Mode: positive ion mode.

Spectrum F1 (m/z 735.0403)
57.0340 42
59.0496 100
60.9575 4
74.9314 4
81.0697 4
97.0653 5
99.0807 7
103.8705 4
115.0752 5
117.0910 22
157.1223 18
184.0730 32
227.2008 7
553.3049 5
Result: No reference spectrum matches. No confident formula. Small ions: 157.1223 C9H17O2+, 117.0910 C6H13O2+, 99.0807 C6H11O+, 59.0496 C3H7O+, 57.0340 C3H5O+. Elutes at 558 s.

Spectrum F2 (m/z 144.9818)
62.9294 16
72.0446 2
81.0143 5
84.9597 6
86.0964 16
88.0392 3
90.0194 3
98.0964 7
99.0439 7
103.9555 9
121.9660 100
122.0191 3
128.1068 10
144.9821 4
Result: Likely inorganic or metal-containing ion. This scan alone may not settle the call. Elutes at 434 s.

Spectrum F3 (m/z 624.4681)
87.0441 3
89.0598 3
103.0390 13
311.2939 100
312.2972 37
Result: Tentatively CCCCCCCCCCCCCCCCCC(=O)OCCOCCOCCOCCOCCOCCOCC(=O)O or a related isomer (C32H62O10, [M+NH4]+). Likely class: Carboxylic acids and derivatives. Elutes at 509 s.
Peak assignments: 103.0390 C4H7O3+; 311.2939 C20H39O2+
Candidates for C32H62O10 [M+NH4]+, with the chance of each: polysorbate 60, CCCCCCCCCCCCCCCCCC(=O)OCCOCC(OCCO)C1OCC(OCCO)C1OCCO 0.30; CCCCCCCCCCCCCCCCCC(=O)OCCOCCOCCOCCOCCOCCOCC(=O)O 0.30; other 0.40

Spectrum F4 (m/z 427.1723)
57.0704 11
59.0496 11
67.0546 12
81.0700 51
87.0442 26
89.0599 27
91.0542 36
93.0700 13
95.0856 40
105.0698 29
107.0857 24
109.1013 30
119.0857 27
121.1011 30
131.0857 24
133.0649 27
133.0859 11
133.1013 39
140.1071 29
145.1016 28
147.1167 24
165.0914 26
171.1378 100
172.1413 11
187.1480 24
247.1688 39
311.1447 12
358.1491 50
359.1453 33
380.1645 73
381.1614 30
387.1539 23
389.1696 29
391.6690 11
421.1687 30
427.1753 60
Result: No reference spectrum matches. No confident formula. Small ions: 171.1378 C10H19O2+, 165.0914 C10H13O2+, 147.1167 C11H15+, 145.1016 C11H13+, 140.1071 C8H14NO+, 131.0857 C10H11+, 121.1011 C9H13+, 119.0857 C9H11+, 109.1013 C8H13+, 107.0857 C8H11+, 105.0698 C8H9+, 95.0856 C7H11+, 93.0700 C7H9+, 91.0542 C7H7+, 89.0599 C4H9O2+, 87.0442 C4H7O2+, 81.0700 C6H9+, 67.0546 C5H7+, 59.0496 C3H7O+, 57.0704 C4H9+. Commonly read as 91.0542 (benzyl or tropylium), 89.0599 (polyethylene glycol unit), though other structures fit. Elutes at 331 s.

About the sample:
Species: Homo sapiens
MS platform: Q Exactive
Study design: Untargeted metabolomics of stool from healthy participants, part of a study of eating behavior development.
Run details: clinical group: healthy; method: C18 RP-UHPLC, Q Exactive, positive mode; extract: ethanol-water (9:1); material: stool
Data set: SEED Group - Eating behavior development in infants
